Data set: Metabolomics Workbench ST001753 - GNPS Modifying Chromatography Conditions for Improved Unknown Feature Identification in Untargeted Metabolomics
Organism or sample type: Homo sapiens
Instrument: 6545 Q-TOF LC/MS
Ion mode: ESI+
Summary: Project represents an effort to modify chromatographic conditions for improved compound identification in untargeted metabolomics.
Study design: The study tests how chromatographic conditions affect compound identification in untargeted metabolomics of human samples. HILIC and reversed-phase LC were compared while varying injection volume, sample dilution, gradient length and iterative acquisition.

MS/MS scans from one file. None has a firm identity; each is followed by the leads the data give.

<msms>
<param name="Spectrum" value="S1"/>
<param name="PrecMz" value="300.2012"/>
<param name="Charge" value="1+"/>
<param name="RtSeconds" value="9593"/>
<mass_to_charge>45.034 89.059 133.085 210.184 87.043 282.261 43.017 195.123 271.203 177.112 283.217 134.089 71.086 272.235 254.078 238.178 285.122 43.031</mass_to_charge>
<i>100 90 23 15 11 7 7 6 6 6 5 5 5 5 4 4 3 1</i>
<assignment>"C2H5O+" "C4H9O2+" "C6H13O3+" "" "C4H7O2+" "" "C2H3O+" "C8H19O5+" "" "" "" "" "C5H11+" "" "" "" "" ""</assignment>
</msms>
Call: [M+NH4]+ of C12H26O7, probably Hexaethylene glycol, OCCOCCOCCOCCOCCOCCO. Confidence 0.88.
Possible structures for C12H26O7 [M+NH4]+ (probability): Hexaethylene glycol, OCCOCCOCCOCCOCCOCCO 0.88 | not listed 0.12

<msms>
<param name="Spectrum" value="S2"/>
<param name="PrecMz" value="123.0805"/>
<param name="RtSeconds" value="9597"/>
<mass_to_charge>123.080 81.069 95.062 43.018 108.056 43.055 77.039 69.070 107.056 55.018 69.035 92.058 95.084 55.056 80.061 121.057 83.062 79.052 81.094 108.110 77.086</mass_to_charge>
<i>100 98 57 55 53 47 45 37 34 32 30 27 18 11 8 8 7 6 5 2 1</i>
<assignment>"precursor" "C6H9+ (C2H2O lost)" "" "C2H3O+ (C6H8 lost)" "C7H8O+•" "" "C6H5+ (C2H6O lost)" "C5H9+ (C3H2O lost)" "" "C3H3O+ (C5H8 lost)" "" "" "C7H11+ (CO lost)" "" "" "" "" "" "" "" ""</assignment>
</msms>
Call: Ion formula probably C8H11O+. Confidence 0.84.
Possible structures for C8H10O [M+H]+ (probability): 5-methylbicyclo[3.2.0]hept-3-en-6-one, CC12C=CCC1CC2=O 0.13 | 1-methylbicyclo[3.2.0]hept-2-en-6-one, CC12C=CCC1C(=O)C2 0.11 | 3-methylbicyclo[3.2.0]hept-2-en-6-one, CC1=CC2CC(=O)C2C1 0.09 | 7-methylidenebicyclo[3.2.0]heptan-2-one, C=C1CC2CCC(=O)C12 0.08 | not listed 0.59

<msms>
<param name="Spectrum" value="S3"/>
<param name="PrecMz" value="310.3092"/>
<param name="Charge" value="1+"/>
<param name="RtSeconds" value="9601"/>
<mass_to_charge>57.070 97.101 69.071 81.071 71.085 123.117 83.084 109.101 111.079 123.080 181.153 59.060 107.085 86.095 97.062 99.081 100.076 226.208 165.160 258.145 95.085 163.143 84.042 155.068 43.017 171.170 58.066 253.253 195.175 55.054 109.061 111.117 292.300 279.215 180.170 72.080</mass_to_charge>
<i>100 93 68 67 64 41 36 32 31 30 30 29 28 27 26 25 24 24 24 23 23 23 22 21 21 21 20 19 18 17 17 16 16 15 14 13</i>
<assignment>"C4H9+" "C7H13+" "C5H9+" "C6H9+" "C5H11+" "C9H15+" "" "C8H13+" "C7H11O+" "C8H11O+" "" "" "C8H11+" "" "" "C6H11O+" "C5H10NO+" "" "" "" "C7H11+" "" "" "" "C2H3O+" "" "C3H8N+" "C17H33O+ (C3H7N lost)" "C13H23O+" "C4H7+" "" "C8H15+" "C20H38N+ (H2O lost)" "" "" "C4H10N+"</assignment>
</msms>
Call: Tentatively the lipid FA 20:1 amide (C20H39NO, [M+H]+). Confidence 0.67.

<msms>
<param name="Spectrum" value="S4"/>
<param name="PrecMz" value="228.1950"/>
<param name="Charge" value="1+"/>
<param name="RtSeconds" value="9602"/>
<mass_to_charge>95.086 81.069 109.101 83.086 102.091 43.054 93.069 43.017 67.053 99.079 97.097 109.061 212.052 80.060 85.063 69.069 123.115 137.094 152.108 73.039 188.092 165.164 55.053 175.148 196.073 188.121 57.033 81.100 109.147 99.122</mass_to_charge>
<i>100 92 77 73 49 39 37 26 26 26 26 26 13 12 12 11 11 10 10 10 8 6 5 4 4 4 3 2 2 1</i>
<assignment>"C7H11+" "C6H9+" "C8H13+" "C6H11+" "C5H12NO+" "C3H7+" "" "C2H3O+" "C5H7+" "" "" "" "" "" "" "" "" "" "" "" "" "C12H21+ (CH5NO2 lost)" "C4H7+" "C13H19+ (2 H2O + NH3 lost)" "" "" "" "" "" ""</assignment>
</msms>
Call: C13H26NO2+; most likely C13H25NO2 as [M+H]+. No structure assigned. Confidence 0.74.
Possible structures for C13H25NO2 [M+H]+ (probability): 13-aminotridec-8-enoic acid, NCCCCC=CCCCCCCC(=O)O 0.12 | not listed 0.88

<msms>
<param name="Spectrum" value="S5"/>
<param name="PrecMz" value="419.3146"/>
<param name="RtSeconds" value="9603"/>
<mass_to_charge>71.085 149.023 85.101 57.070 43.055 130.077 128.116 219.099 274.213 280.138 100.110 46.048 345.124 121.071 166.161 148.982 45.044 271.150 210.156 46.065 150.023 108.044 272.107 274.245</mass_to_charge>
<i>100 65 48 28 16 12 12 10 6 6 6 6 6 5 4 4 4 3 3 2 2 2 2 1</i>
<assignment>"C5H11+" "C8H5O3+" "C6H13+" "C4H9+" "C3H7+" "C10H10+•" "" "" "" "" "" "" "" "" "" "" "" "" "" "" "" "" "" ""</assignment>
</msms>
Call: [M+H]+ of C26H42O4; a weak lead is Diisononyl phthalate, CC(C)CCCCCCOC(=O)c1ccccc1C(=O)OCCCCCCC(C)C or something close to it. Class: Benzene and substituted derivatives. Confidence 0.67.
Possible structures for C26H42O4 [M+H]+ (probability): Diisononyl phthalate, CC(C)CCCCCCOC(=O)c1ccccc1C(=O)OCCCCCCC(C)C 0.67 | Bis(3,5,5-trimethylhexyl) phthalate, CC(CCOC(=O)c1ccccc1C(=O)OCCC(C)CC(C)(C)C)CC(C)(C)C 0.08 | not listed 0.25

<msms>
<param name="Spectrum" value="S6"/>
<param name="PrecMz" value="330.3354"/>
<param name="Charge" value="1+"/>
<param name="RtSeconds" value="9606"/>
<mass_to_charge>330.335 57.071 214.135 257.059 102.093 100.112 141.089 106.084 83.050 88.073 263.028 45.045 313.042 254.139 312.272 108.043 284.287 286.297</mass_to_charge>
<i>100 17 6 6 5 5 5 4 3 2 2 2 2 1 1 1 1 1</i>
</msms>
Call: Ion formula probably C20H44NO2+.

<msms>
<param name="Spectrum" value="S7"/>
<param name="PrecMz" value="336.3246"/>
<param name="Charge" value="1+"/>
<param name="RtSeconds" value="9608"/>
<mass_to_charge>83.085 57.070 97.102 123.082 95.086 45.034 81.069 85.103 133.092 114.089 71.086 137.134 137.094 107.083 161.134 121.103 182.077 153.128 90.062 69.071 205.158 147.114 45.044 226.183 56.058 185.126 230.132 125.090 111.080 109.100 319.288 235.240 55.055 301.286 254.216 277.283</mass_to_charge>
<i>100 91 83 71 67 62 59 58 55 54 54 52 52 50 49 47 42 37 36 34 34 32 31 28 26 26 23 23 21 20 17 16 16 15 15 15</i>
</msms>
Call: Ion formula probably C22H42NO+. This scan alone may not settle the call.

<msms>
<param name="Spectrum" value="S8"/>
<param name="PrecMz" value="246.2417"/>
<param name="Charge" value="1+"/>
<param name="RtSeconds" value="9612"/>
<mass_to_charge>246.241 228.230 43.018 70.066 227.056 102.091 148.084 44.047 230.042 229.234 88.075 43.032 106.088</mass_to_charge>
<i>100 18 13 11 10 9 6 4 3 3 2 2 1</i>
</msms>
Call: Composition C14H32NO2+; not identified further.

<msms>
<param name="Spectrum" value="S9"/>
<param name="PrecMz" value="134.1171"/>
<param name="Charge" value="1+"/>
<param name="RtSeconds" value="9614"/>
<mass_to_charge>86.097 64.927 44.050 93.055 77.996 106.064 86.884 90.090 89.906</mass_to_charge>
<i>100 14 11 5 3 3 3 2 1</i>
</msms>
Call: Ranked ion formulas (unconfirmed): C6H16NO2+ (49% of fragment height). If C6H16NO2+: peaks explained: 86.097 C5H12N+, 44.050 C2H6N+.

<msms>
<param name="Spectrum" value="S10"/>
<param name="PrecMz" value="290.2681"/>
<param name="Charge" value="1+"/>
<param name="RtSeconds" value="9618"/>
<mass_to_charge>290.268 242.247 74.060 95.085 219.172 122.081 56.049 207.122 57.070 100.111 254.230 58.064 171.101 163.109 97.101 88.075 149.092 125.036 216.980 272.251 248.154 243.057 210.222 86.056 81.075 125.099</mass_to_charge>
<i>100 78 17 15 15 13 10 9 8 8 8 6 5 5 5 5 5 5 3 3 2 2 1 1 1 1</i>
<assignment>"precursor" "C15H32NO+ (CH4O2 lost)" "C3H8NO+" "C7H11+" "" "C4H12NO3+" "C3H6N+" "" "C4H9+" "C6H14N+" "" "C3H8N+" "" "" "C7H13+" "C4H10NO+" "" "" "" "" "" "" "" "" "" ""</assignment>
</msms>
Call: [M+H]+ of C16H35NO3; a weak lead is N,N-bis(2-hydroxyethyl)dodecan-1-amine oxide, CCCCCCCCCCCC[N+]([O-])(CCO)CCO or something close to it. Class: Organonitrogen compounds. Confidence 0.63.
Possible structures for C16H35NO3 [M+H]+ (probability): N,N-bis(2-hydroxyethyl)dodecan-1-amine oxide, CCCCCCCCCCCC[N+]([O-])(CCO)CCO 0.63 | not listed 0.37

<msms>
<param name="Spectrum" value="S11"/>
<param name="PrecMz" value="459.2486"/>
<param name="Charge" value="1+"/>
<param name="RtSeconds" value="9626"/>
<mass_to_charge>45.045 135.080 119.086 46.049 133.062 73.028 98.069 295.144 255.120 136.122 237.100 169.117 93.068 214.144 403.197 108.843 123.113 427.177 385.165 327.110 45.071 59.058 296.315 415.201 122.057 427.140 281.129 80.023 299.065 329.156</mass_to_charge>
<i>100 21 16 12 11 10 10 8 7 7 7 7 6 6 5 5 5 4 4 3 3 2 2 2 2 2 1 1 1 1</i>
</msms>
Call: Fragments with one fitting formula: 119.086 C9H11+, 73.028 C3H5O2+.

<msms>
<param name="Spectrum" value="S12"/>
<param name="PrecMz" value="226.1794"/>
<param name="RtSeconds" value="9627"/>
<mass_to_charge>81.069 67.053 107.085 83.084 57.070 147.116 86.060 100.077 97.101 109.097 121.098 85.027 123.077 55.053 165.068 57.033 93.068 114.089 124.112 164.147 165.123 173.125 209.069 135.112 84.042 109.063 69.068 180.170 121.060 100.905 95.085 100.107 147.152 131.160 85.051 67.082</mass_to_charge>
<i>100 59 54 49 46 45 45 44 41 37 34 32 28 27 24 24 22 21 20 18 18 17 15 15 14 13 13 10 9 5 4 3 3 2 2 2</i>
<assignment>"C6H9+" "C5H7+" "C8H11+" "C6H11+" "C4H9+" "C11H15+ (C2H9NO2 lost)" "C4H8NO+" "C5H10NO+" "C7H13+" "" "" "" "" "C4H7+" "" "C3H5O+" "" "" "C8H14N+" "" "" "" "" "" "" "" "" "" "" "" "C7H11+" "" "" "" "" ""</assignment>
</msms>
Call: C13H24NO2+; most likely C13H23NO2 as [M+H]+. No structure assigned. Confidence 0.84.

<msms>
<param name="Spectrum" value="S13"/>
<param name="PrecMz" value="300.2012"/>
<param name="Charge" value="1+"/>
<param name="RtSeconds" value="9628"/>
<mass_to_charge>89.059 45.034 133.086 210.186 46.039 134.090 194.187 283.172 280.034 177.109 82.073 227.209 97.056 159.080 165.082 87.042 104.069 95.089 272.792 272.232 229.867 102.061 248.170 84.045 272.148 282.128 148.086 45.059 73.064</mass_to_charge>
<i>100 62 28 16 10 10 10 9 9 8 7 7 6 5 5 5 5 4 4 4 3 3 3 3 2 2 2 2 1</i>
<assignment>"C4H9O2+" "C2H5O+" "C6H13O3+" "" "" "" "" "" "" "" "" "" "" "C11H11O+" "" "" "" "" "" "" "" "" "" "" "" "" "" "" ""</assignment>
</msms>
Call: [M+NH4]+ of C12H26O7, probably Hexaethylene glycol, OCCOCCOCCOCCOCCOCCO. Confidence 0.86.
Possible structures for C12H26O7 [M+NH4]+ (probability): Hexaethylene glycol, OCCOCCOCCOCCOCCOCCO 0.86 | not listed 0.14

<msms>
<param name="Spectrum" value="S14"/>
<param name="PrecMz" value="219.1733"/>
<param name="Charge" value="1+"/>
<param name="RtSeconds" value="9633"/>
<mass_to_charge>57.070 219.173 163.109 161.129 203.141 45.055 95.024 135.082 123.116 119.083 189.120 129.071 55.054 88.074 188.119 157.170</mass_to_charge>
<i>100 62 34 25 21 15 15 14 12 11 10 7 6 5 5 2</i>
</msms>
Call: Composition C15H23O+; not identified further. This scan alone may not settle the call.

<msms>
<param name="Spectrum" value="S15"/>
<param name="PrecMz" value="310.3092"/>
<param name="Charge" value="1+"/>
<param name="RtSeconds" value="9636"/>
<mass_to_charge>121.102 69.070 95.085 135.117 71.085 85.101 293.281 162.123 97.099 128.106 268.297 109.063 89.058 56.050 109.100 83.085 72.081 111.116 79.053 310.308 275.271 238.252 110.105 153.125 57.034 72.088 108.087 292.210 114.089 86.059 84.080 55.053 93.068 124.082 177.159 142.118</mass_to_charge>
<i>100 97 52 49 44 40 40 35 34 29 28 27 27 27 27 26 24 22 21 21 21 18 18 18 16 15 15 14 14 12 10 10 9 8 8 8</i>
<assignment>"C9H13+" "C5H9+" "C7H11+" "C10H15+" "C5H11+" "C6H13+" "" "" "" "C7H14NO+" "" "" "" "C3H6N+" "" "C6H11+" "C4H10N+" "C8H15+" "C6H7+" "precursor" "C20H35+ (H2O + NH3 lost)" "C16H32N+ (C4H8O lost)" "" "" "C3H5O+" "" "" "" "" "C4H8NO+" "C5H10N+" "C4H7+" "" "" "" ""</assignment>
</msms>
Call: C20H40NO+; most likely C20H39NO as [M+H]+. No structure assigned. Confidence 0.84.

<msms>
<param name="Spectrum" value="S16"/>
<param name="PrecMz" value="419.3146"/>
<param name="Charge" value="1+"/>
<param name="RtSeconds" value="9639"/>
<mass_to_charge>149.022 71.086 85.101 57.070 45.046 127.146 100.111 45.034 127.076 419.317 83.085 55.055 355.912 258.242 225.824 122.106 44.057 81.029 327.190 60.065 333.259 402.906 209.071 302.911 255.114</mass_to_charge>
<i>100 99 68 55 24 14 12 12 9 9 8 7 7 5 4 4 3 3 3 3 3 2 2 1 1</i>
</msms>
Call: Fragments with one fitting formula: 127.076 C7H11O2+, 100.111 C6H14N+, 85.101 C6H13+, 83.085 C6H11+, 71.086 C5H11+, 57.070 C4H9+, 55.055 C4H7+, 45.034 C2H5O+.
